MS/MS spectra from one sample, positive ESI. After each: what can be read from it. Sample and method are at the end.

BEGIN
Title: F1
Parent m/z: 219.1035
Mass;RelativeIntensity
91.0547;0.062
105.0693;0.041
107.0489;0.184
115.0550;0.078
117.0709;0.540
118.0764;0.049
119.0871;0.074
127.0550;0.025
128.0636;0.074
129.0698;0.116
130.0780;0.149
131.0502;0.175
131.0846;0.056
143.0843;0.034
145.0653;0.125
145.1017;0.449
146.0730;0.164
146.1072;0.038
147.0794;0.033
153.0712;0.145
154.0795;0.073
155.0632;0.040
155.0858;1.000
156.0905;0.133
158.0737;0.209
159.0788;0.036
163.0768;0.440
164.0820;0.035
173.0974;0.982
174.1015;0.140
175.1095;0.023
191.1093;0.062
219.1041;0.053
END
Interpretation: Neutral losses: CH2O2 to 173.0974, CH2O2 + H2O to 155.0858, C2H2O3 to 145.1017. Small ions: 129.0698 C10H9+. tR 4.0 min.

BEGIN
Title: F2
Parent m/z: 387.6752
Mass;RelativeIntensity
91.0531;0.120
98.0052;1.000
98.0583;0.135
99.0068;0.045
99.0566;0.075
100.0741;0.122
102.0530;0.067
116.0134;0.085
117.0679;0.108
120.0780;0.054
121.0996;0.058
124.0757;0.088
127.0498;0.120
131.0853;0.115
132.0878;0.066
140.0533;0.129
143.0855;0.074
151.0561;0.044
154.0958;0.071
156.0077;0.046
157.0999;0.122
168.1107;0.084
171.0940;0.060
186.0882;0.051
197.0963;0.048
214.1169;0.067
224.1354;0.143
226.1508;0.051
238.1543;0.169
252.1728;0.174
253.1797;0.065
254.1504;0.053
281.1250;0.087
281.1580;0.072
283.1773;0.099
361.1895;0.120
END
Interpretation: Small ions: 157.0999 C12H13+, 143.0855 C11H11+, 131.0853 C10H11+, 127.0498 C5H7N2O2+, 124.0757 C7H10NO+. tR 4.7 min.

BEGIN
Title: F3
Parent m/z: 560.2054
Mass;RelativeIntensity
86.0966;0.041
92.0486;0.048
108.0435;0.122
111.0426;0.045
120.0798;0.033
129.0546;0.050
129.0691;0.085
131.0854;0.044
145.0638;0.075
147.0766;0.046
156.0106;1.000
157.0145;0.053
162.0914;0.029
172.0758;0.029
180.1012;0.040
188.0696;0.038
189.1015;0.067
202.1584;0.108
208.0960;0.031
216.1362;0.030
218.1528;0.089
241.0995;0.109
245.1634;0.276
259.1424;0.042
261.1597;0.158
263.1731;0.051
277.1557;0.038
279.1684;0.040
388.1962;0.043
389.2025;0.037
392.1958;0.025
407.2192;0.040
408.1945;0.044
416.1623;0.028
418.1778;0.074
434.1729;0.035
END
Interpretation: Small ions: 129.0691 C10H9+. Candidate ion formulas, none certain: C27H34N3O8S+ 0.08. tR 4.8 min.

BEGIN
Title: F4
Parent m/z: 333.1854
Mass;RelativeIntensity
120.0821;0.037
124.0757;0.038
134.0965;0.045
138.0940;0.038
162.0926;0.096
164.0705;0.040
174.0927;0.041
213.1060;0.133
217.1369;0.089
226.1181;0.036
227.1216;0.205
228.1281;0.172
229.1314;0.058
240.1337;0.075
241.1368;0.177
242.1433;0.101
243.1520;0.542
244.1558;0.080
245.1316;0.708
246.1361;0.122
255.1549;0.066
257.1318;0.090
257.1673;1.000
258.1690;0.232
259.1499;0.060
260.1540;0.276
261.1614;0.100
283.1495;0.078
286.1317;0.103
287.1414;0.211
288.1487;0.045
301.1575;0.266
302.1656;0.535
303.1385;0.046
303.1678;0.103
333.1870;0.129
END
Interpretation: Reads as calcium adduct ion (CaC17H29N2O2+). (p = 0.59). tR 4.1 min.

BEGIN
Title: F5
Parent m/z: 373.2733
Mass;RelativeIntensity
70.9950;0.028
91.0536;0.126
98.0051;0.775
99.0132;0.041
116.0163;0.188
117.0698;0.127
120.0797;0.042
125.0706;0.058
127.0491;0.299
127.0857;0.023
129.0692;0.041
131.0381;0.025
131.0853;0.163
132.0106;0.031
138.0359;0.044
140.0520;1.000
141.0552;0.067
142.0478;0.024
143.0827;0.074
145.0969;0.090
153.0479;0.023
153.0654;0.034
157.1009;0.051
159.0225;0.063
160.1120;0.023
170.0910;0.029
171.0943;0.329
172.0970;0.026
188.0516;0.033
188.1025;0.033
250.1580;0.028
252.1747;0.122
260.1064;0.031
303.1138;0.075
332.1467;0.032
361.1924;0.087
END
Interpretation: Tentative composition C24H37O3+. Much of the strong signal is not assigned to this ion. tR 5.1 min.

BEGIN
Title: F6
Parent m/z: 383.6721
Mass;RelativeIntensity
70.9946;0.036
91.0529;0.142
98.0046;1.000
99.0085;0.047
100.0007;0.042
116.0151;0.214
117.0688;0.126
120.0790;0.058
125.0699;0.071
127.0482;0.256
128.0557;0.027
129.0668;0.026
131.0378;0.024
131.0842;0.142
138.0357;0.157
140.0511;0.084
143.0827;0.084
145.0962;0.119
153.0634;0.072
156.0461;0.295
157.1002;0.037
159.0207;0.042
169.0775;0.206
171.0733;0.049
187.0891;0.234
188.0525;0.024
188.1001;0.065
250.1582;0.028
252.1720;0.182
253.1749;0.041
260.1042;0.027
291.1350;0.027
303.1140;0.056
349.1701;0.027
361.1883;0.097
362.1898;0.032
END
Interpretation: Small ions: 145.0962 C6H13N2O2+, 117.0688 C9H9+. tR 4.6 min.

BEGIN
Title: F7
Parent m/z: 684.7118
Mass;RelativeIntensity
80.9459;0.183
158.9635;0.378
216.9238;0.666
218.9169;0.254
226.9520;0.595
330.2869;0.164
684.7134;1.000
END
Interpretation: Reads as inorganic or metal-containing ion. (p = 0.65). tR 10.7 min.

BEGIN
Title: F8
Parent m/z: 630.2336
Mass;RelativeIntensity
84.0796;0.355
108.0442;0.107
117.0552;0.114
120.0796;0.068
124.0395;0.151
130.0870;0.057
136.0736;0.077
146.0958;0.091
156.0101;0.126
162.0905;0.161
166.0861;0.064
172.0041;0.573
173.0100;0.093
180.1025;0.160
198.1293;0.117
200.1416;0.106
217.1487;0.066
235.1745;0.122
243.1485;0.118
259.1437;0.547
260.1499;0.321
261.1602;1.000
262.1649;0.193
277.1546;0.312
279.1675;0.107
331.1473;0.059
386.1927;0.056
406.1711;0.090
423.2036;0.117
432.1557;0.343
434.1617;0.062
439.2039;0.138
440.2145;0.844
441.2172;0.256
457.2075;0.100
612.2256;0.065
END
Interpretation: Small ions: 166.0861 C9H12NO2+, 146.0958 C10H12N+, 124.0395 C6H6NO2+, 108.0442 C6H6NO+. tR 3.6 min.

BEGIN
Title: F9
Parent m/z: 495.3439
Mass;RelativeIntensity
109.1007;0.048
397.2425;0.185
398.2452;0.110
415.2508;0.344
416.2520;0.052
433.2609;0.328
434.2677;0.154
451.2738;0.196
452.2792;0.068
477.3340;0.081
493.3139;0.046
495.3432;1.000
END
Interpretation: Tentative composition C30H48NaO4+. This scan alone may not settle the call. Much of the strong signal is not assigned to this ion. tR 6.8 min.

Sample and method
Species: Homo sapiens
Mass spectrometer: maXis
Preparation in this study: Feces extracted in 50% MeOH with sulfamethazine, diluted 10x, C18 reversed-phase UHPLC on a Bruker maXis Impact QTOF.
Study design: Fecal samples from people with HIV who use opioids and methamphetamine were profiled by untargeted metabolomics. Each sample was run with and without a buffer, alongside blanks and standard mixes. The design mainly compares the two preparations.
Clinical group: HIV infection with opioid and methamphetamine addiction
Material: feces
Treatment: no buffer
Method: C18 RP-UHPLC, Bruker maXis Impact
Extract: 50% methanol
Project: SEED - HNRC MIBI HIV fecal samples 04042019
Tags: CMI, SEED, HIV, fecal, Human
